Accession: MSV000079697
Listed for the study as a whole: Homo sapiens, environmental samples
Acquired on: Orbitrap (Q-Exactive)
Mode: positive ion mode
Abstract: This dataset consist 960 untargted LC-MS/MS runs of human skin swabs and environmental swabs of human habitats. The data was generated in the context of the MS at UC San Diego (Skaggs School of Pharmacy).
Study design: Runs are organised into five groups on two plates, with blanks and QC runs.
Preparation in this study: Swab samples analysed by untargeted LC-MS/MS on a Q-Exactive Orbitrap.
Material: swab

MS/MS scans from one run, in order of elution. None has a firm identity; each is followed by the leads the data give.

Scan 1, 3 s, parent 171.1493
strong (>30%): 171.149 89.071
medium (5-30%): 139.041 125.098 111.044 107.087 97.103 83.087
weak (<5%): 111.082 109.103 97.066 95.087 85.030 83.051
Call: Ion C9H19N2O+, likely [M+H]+ of C9H18N2O; structure open.
Fragment ions: 89.071 C3H9N2O+ loss of C6H10; 171.149 C9H19N2O+ (precursor)
Structure candidates for C9H18N2O [M+H]+, most likely first: 3-Cyclohexyl-1,1-dimethylurea, CN(C)C(=O)NC1CCCCC1 25%; 1-Cyclohexyl-3-ethylurea, CCNC(=O)NC1CCCCC1 5%; not listed 70%

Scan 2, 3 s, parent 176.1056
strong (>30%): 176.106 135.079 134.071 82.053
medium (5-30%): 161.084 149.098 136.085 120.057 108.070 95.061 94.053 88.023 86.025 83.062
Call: Low-mass fragments fit 134.071 C7H8N3+.

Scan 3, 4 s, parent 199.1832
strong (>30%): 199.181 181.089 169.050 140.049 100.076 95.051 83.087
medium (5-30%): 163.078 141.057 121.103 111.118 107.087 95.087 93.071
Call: Not annotated.

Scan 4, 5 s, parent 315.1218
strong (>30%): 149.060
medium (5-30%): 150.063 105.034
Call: Likely Diethylene glycol dibenzoate, O=C(OCCOCCOC(=O)c1ccccc1)c1ccccc1 or a close isomer (C18H18O5, [M+H]+).
Fragment ions: 105.034 C7H5O+; 149.060 C9H9O2+ loss of C9H10O3
Structure candidates for C18H18O5 [M+H]+, most likely first: Diethylene glycol dibenzoate, O=C(OCCOCCOC(=O)c1ccccc1)c1ccccc1 42%; not listed 58%

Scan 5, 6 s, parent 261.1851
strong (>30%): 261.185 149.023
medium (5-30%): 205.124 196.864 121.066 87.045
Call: Best ion formula, uncertain: C17H25O2+. A better scan would help confirm this.

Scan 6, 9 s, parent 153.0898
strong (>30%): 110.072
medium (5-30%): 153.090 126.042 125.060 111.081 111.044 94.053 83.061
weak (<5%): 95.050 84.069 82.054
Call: Ion C9H13O2+, likely [M+H]+ of C9H12O2; structure open.

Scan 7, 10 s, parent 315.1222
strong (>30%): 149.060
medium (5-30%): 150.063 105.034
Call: Likely Diethylene glycol dibenzoate, O=C(OCCOCCOC(=O)c1ccccc1)c1ccccc1 or a close isomer (C18H18O5, [M+H]+).
Fragment ions: 105.034 C7H5O+; 149.060 C9H9O2+ loss of C9H10O3
Structure candidates for C18H18O5 [M+H]+, most likely first: Diethylene glycol dibenzoate, O=C(OCCOCCOC(=O)c1ccccc1)c1ccccc1 42%; not listed 58%

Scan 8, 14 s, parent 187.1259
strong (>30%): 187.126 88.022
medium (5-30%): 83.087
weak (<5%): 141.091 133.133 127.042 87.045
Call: [M+H]+ of C9H18N2S, probably 3-cyclohexyl-1,1-dimethylthiourea, CN(C)C(=S)NC1CCCCC1. A better scan would help confirm this.
Fragment ions: 88.022 C3H6NS+ loss of C6H13N; 187.126 C9H19N2S+ (precursor)
Structure candidates for C9H18N2S [M+H]+, most likely first: 3-cyclohexyl-1,1-dimethylthiourea, CN(C)C(=S)NC1CCCCC1 73%; not listed 27%

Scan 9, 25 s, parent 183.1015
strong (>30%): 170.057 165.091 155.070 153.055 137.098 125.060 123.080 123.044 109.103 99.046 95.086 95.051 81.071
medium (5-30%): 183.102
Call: Ion C10H15O3+, likely [M+H]+ of C10H14O3; structure open.
Fragment ions: 81.071 C6H9+ loss of C4H6O3; 95.086 C7H11+ loss of C3H4O3; 123.044 C7H7O2+ loss of C3H8O; 125.060 C7H9O2+ loss of C3H6O; 153.055 C8H9O3+ loss of C2H6; 155.070 C8H11O3+ loss of C2H4; 165.091 C10H13O2+ loss of H2O; 183.102 C10H15O3+ (precursor)

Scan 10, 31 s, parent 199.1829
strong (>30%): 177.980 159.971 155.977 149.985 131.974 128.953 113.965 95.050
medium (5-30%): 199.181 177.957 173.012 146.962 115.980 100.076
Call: Low-mass fragments fit 100.076 C5H10NO+.

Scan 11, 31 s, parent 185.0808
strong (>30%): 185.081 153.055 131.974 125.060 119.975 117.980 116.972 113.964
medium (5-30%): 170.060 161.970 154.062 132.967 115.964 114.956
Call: Ion C9H13O4+, likely [M+H]+ of C9H12O4; structure open. Much of the strong signal is not assigned to this ion.

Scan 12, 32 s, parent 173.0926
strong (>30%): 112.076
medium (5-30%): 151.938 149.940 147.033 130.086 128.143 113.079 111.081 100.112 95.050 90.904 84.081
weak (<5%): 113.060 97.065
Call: Ion C7H13N2O3+, likely [M+H]+ of C7H12N2O3; structure open.
Fragment ions: 84.081 C5H10N+ loss of C2H3NO3; 95.050 C6H7O+ loss of CH6N2O2; 97.065 C6H9O+ loss of CH4N2O2; 112.076 C6H10NO+ loss of CH3NO2; 113.060 C6H9O2+ loss of CH4N2O; 130.086 C6H12NO2+ loss of HNCO

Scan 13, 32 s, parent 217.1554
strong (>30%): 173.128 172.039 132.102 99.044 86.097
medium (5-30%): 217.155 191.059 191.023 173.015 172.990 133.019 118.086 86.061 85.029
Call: Best ion formula, uncertain: C10H21N2O3+. A better scan would help confirm this.
Fragment ions: 85.029 C4H5O2+ loss of C6H16N2O; 86.061 C4H8NO+ loss of C6H13NO2; 86.097 C5H12N+ loss of C5H9NO3; 99.044 C5H7O2+ loss of C5H14N2O; 118.086 C5H12NO2+ loss of C5H9NO; 132.102 C6H14NO2+ loss of C4H7NO; 173.128 C8H17N2O2+ loss of C2H4O; 217.155 C10H21N2O3+ (precursor)

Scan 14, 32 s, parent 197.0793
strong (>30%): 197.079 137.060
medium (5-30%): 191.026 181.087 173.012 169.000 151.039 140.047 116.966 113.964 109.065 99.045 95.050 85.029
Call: Low-mass fragments fit 109.065 C7H9O+, 99.045 C5H7O2+, 95.050 C6H7O+, 85.029 C4H5O2+.

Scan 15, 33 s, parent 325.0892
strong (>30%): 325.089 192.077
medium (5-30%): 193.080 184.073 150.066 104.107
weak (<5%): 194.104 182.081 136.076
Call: Best ion formula, uncertain: C13H18NaO8+.

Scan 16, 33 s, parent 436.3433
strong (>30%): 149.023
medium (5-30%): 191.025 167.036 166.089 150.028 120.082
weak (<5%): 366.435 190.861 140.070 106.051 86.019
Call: Best ion formula, uncertain: C26H46NO4+. A better scan would help confirm this.
Fragment ions: 149.023 C8H5O3+
Structure candidates for C26H42O4 [M+NH4]+, most likely first: Dinonyl phthalate, CCCCCCCCCOC(=O)c1ccccc1C(=O)OCCCCCCCCC 13%; 2-octadecoxycarbonylbenzoic acid, CCCCCCCCCCCCCCCCCCOC(=O)c1ccccc1C(=O)O 4%; bis(2-ethylheptyl) benzene-1,2-dicarboxylate, CCCCCC(CC)COC(=O)c1ccccc1C(=O)OCC(CC)CCCCC 3%; Octyl decyl phthalate, CCCCCCCCCCOC(=O)c1ccccc1C(=O)OCCCCCCCC 3%; not listed 77%

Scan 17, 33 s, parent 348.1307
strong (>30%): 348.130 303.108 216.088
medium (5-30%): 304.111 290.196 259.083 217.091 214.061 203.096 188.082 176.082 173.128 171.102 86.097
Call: [M+H]+ of C15H17N5O5; best candidate, uncertain: Kinetin Riboside, OCC1OC(n2cnc3c(NCc4ccco4)ncnc32)C(O)C1O.
Fragment ions: 86.097 C5H12N+; 171.102 C9H15O3+ loss of C6H3N5O2; 176.082 C9H10N3O+ loss of C6H8N2O4; 188.082 C10H10N3O+ loss of C5H8N2O4; 214.061 C11H8N3O2+ loss of C4H10N2O3; 216.088 C10H10N5O+ loss of C5H8O4; 259.083 C12H11N4O3+ loss of C3H7NO2; 303.108 C14H15N4O4+ loss of CH3NO; 348.130 C15H18N5O5+ (precursor)
Structure candidates for C15H17N5O5 [M+H]+, most likely first: Kinetin Riboside, OCC1OC(n2cnc3c(NCc4ccco4)ncnc32)C(O)C1O 52%; not listed 48%

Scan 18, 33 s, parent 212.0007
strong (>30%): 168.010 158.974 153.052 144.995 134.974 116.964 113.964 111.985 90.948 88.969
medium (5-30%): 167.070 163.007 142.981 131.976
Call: Likely iron adduct ion: FeC7H10NO3+.

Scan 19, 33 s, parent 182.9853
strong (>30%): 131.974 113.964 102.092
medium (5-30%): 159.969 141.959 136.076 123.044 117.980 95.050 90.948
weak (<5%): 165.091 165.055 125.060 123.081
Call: Likely iron adduct ion: FeC5H7N2O2+.

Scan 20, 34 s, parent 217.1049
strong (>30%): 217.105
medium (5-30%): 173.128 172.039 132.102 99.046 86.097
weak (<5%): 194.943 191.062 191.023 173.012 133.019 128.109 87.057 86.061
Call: Low-mass fragments fit 86.097 C5H12N+. Possible markers: 86.097 (leucine or isoleucine immonium).

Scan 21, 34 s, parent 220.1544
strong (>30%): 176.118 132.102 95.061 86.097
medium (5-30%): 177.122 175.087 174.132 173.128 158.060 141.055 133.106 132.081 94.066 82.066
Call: Best ion formula, uncertain: C10H22NO4+. A better scan would help confirm this. Much of the strong signal is not assigned to this ion.

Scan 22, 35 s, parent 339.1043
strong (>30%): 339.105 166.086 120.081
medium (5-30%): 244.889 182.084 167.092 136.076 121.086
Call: Low-mass fragments fit 136.076 C8H10NO+, 120.081 C8H10N+. Possible markers: 120.081 (phenylalanine immonium). Formula candidates: C12H23N2O5S2+ (score 0.13, explains 68%).

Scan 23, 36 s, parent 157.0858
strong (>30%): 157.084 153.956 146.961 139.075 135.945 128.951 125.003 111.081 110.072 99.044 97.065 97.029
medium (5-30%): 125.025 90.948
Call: The ion is C8H13O3+. A better scan would help confirm this.

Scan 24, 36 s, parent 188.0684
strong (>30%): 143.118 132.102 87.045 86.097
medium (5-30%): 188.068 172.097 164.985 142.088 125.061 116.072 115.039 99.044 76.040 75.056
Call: Best ion formula, uncertain: C9H11NNaO2+. This ion alone may not settle the call. Much of the strong signal is not assigned to this ion.

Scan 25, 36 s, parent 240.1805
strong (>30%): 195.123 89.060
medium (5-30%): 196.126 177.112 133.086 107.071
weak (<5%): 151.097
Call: [M+NH4]+ of C10H22O5, probably 3,6,9,12-Tetraoxatetradecan-1-ol, CCOCCOCCOCCOCCO. Likely class: Organooxygen compounds.
Fragment ions: 89.060 C4H9O2+ loss of C6H17NO3; 107.071 C4H11O3+ (*OCCOCCO); 151.097 C6H15O4+ (*OCCOCCOCCO); 177.112 C8H17O4+ loss of C2H9NO; 195.123 C8H19O5+ loss of C2H7N
Structure candidates for C10H22O5 [M+NH4]+, most likely first: 3,6,9,12-Tetraoxatetradecan-1-ol, CCOCCOCCOCCOCCO 73%; not listed 27%

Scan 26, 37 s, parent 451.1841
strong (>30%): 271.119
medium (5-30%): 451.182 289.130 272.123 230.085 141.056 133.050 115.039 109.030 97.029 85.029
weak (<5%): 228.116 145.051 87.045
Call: Low-mass fragments fit 133.050 C5H9O4+, 115.039 C5H7O3+, 97.029 C5H5O2+, 85.029 C4H5O2+.

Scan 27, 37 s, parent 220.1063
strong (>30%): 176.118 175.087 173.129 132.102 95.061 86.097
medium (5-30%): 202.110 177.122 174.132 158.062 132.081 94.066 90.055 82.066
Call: Low-mass fragments fit 132.081 C9H10N+, 95.061 C5H7N2+, 94.066 C6H8N+, 90.055 C3H8NO2+, 86.097 C5H12N+, 82.066 C5H8N+. Possible markers: 86.097 (leucine or isoleucine immonium).

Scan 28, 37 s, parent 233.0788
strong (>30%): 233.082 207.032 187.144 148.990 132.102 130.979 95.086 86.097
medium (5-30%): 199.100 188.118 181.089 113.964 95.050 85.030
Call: Low-mass fragments fit 95.086 C7H11+, 95.050 C6H7O+, 86.097 C5H12N+. Possible markers: 86.097 (leucine or isoleucine immonium).

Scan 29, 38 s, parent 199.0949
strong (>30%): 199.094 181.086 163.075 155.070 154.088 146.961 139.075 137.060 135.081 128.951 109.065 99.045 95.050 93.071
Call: Losses from the precursor: H2O to 181.086. Low-mass fragments fit 155.070 C8H11O3+, 135.081 C9H11O+.
